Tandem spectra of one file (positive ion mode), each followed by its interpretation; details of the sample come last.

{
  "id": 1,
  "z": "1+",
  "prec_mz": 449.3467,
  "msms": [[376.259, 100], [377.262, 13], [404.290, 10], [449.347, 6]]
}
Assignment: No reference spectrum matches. Formula candidates: C25H45N4O3+, score 0.20. Neutral losses: C2H7N to 404.290. It comes off at 493 s.

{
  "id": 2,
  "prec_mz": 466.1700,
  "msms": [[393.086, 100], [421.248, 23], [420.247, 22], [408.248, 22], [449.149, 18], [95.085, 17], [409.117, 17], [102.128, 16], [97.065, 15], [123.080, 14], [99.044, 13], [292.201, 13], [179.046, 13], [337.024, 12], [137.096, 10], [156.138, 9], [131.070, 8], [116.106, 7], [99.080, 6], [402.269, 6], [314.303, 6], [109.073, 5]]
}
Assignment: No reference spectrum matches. Formula: undetermined. Small ions: 156.138 C9H18NO+, 131.070 C6H11O3+, 102.128 C6H16N+, 97.065 C6H9O+, 95.085 C7H11+. It comes off at 410 s.

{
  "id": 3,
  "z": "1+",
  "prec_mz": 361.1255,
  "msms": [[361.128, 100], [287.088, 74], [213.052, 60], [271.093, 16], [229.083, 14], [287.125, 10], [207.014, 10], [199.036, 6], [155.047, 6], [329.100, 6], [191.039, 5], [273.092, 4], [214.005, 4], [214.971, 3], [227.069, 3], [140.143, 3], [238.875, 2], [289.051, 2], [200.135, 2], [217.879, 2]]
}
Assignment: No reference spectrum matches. Formula: undetermined. Neutral losses: C2H2O3 to 287.125, C5H8O4 to 229.083. It comes off at 207 s.

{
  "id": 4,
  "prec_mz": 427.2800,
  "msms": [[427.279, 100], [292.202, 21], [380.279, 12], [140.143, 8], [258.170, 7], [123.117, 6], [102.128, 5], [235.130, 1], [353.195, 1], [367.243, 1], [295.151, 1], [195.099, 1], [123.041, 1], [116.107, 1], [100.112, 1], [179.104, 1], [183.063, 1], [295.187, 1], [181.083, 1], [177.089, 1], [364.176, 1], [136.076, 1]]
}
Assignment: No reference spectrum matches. Formula: undetermined. Small ions: 140.143 C9H18N+, 123.117 C9H15+, 102.128 C6H16N+. It comes off at 399 s.

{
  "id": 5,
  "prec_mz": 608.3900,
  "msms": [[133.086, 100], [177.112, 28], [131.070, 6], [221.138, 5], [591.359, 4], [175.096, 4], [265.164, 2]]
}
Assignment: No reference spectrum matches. Formula candidates: C32H54N3O8+, score 0.11. It comes off at 228 s.

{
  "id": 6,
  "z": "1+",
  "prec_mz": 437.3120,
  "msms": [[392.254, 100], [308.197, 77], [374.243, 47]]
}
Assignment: Ion formula probably C23H41N4O4+. It comes off at 626 s.
Peaks: 308.197 = C16H26N3O3+ | 374.243 = C21H32N3O3+ (loss of C2H9NO) | 392.254 = C21H34N3O4+ (loss of C2H7N)

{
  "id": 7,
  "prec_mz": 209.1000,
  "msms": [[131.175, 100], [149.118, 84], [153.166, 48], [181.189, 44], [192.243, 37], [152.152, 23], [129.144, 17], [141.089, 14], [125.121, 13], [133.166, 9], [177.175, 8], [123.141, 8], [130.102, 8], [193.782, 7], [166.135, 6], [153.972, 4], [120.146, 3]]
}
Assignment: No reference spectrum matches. Formula: undetermined. Neutral losses: SO3 to 129.144. It comes off at 688 s.

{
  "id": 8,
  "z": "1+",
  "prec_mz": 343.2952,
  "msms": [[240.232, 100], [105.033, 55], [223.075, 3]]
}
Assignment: Ion formula probably C19H39N2O3+. Likely class: Carboxylic acids and derivatives. It comes off at 589 s.
Peaks: 105.033 = C7H5O+ | 240.232 = C15H30NO+

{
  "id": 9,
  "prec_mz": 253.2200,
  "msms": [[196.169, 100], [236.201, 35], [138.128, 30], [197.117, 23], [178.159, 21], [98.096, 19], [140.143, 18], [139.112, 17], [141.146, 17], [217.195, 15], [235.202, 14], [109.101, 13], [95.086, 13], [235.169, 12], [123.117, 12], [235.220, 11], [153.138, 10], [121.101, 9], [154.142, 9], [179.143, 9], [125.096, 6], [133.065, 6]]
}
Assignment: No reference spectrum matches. Formula: undetermined. It comes off at 660 s.

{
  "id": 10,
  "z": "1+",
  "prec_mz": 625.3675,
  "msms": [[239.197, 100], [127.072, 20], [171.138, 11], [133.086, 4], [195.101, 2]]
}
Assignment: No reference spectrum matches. Formula candidates: C35H54NaO8+, score 0.10. It comes off at 424 s.

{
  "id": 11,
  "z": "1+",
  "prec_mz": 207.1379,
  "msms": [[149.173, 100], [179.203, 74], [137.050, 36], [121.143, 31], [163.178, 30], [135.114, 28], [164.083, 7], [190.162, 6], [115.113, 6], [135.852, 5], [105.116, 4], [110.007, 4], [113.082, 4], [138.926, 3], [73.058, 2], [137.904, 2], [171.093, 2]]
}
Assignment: Ion formula probably C13H19O2+. This scan alone may not settle the call. Much of the strong signal is not assigned to this ion. It comes off at 543 s.

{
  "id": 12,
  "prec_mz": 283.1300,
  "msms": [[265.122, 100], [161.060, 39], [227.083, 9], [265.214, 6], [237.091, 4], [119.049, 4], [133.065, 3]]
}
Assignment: Ion formula probably C18H19O3+. This scan alone may not settle the call. It comes off at 594 s.
Peaks: 161.060 = C10H9O2+ | 237.091 = C16H13O2+ (loss of C2H6O) | 265.122 = C18H17O2+ (loss of H2O)

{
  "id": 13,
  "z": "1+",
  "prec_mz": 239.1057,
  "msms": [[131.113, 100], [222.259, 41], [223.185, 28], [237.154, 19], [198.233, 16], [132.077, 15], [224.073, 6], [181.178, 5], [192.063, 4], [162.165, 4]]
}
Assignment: Ion formula probably C8H19N2O4S+. It comes off at 168 s.

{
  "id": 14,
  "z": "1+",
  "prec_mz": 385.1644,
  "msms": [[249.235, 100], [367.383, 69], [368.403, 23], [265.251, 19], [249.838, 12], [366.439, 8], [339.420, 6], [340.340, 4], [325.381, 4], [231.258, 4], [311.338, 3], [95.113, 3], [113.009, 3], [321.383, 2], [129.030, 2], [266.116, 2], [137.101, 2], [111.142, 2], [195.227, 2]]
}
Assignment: Composition C22H25O6+; not identified further. This scan alone may not settle the call. Much of the strong signal is not assigned to this ion. It comes off at 405 s.

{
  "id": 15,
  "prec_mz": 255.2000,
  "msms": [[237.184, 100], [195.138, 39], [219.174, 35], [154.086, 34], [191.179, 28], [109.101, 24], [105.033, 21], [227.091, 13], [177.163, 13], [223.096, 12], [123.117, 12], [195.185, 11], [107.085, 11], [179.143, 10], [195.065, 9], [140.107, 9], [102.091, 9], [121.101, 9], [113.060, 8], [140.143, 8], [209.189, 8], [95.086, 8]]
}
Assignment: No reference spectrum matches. Formula: undetermined. It comes off at 440 s.

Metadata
Organism or sample type: Homo sapiens
Instrument: LTQ Orbitrap Velos
This injection: time: 48 h; treatment: icMERS-CoV infection; material: primary human airway epithelial cells; method: lipidomics LC-MS/MS positive mode, HSS T3 column, LTQ Orbitrap Velos
Project: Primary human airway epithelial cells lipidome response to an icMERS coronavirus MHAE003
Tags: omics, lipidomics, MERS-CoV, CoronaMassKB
